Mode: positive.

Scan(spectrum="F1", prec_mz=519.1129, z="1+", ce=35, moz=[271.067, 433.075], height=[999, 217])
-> Tentative composition C24H23O13+. (p = 0.72). Retention 3014 s.
Structure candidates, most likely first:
  17% Pelargonidin 3-O-(6-O-malonyl-glucoside), O=C(O)CC(=O)OCC1OC(Oc2cc3c(O)cc(O)cc3[o+]c2-c2ccc(O)cc2)C(O)C(O)C1O as [M]+
  8% Malonylgenistin, O=C(O)CC(=O)OCC1OC(Oc2cc(O)c3c(=O)c(-c4ccc(O)cc4)coc3c2)C(O)C(O)C1O as [M+H]+
  7% O=C(O)CC(=O)OCC1OC(Oc2cc(O)c3c(=O)cc(-c4ccc(O)cc4)oc3c2)C(O)C(O)C1O as [M+H]+
  68% not listed
Annotated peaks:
  271.067: C8H15O10+
  433.075: C20H17O11+ (loss of C4H6O2)

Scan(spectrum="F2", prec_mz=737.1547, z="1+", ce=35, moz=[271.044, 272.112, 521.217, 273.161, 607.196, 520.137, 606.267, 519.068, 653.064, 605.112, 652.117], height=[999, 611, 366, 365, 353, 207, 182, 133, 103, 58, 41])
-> Tentative composition C32H33O20+. This scan alone may not settle the call. (p = 0.75). Retention 3006 s.
Annotated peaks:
  271.044: C11H11O8+
  520.137: C28H24O10+•
  605.112: C27H25O16+ (loss of C5H8O4)
  653.064: C26H21O20+ (loss of C6H12)

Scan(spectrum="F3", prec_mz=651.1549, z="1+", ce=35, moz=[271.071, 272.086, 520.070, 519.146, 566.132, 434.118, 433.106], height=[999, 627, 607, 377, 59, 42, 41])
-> The ion is C29H31O17+. This scan alone may not settle the call. Much of the strong signal is not assigned to this ion. Retention 3012 s.

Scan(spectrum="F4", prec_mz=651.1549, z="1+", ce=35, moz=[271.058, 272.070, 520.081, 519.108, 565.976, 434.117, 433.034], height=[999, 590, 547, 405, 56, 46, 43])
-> The ion is C29H31O17+. This scan alone may not settle the call. Retention 3008 s.

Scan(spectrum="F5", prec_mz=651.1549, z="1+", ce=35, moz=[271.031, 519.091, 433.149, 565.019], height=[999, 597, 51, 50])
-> C29H31O17+; most likely C29H30O17 as [M+H]+. No structure assigned. This scan alone may not settle the call. (p = 0.77). Retention 3008 s.
Annotated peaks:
  271.031: C7H11O11+
  433.149: C22H25O9+
  519.091: C27H19O11+ (loss of C2H12O6)

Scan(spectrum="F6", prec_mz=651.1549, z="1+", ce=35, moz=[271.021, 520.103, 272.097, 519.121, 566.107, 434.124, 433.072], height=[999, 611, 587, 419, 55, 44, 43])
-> The ion is C29H31O17+. This scan alone may not settle the call. Much of the strong signal is not assigned to this ion. Retention 3010 s.

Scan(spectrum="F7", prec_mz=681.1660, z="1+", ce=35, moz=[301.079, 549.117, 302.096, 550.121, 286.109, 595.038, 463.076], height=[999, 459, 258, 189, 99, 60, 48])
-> The ion is C30H33O18+. This scan alone may not settle the call. Retention 3014 s.

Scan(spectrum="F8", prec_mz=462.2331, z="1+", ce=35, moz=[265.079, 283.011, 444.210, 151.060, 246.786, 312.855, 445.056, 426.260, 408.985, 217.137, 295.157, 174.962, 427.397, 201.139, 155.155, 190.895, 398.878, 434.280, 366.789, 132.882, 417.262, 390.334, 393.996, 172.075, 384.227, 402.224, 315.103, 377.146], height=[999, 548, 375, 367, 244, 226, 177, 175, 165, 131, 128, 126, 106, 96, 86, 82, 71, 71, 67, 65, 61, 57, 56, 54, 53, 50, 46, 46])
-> Tentative composition C21H36NO10+. This scan alone may not settle the call. Much of the strong signal is not assigned to this ion. Retention 3011 s.

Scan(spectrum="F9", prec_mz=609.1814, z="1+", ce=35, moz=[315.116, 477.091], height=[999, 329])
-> Tentative composition C28H33O15+. This scan alone may not settle the call. (p = 0.88). Retention 3012 s.
Structure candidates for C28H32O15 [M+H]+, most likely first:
  21% Diosmin, COc1ccc(-c2cc(=O)c3c(O)cc(OC4OC(COC5OC(C)C(O)C(O)C5O)C(O)C(O)C4O)cc3o2)cc1O
  3% Spinosin, COc1cc2oc(-c3ccc(O)cc3)cc(=O)c2c(O)c1C1OC(CO)C(O)C(O)C1OC1OC(CO)C(O)C(O)C1O
  76% not listed
Annotated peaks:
  315.116: C25H15+

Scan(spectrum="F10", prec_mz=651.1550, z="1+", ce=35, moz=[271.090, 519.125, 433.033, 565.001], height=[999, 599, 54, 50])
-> The ion is C29H31O17+. This scan alone may not settle the call. Much of the strong signal is not assigned to this ion. Retention 3004 s.

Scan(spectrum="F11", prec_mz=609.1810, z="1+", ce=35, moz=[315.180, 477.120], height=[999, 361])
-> Tentative composition C28H33O15+. (p = 0.59). Retention 3010 s.
Structure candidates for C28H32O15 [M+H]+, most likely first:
  26% Diosmin, COc1ccc(-c2cc(=O)c3c(O)cc(OC4OC(COC5OC(C)C(O)C(O)C5O)C(O)C(O)C4O)cc3o2)cc1O
  74% not listed
Annotated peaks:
  315.180: C16H27O6+
  477.120: C26H21O9+ (loss of C2H12O6)

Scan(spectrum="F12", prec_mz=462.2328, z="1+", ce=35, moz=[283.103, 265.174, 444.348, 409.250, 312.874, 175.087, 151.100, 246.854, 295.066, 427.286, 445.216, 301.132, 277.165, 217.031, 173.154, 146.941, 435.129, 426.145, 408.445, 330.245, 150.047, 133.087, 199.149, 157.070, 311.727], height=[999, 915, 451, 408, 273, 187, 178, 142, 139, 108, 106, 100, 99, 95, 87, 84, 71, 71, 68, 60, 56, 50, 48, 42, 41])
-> Tentative composition C21H36NO10+. This scan alone may not settle the call. Retention 3012 s.

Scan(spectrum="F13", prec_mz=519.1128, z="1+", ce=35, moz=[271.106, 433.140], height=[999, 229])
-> Tentative composition C24H23O13+. This scan alone may not settle the call. Much of the strong signal is not assigned to this ion. Retention 3012 s.

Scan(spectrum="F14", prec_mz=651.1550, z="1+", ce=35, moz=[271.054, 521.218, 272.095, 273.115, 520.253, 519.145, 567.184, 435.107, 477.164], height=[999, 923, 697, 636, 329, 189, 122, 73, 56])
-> The ion is C29H31O17+. This scan alone may not settle the call. Much of the strong signal is not assigned to this ion. Retention 3003 s.

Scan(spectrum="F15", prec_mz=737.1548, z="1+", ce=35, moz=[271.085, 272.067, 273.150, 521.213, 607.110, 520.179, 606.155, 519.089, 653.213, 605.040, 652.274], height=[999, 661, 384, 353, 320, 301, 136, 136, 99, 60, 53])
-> Tentative composition C32H33O20+. This scan alone may not settle the call. Retention 3005 s.

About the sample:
Listed for the study as a whole: Petroselinum crispum, blank sample
Acquired on: LTQ-FT (Thermo Fisher Scientific)
Sample metadata: organism: Petroselinum crispum; tissue: shoot; treatment: greenhouse grown; cultivar: Paramount
Data set: LC-MS analysis of parsley
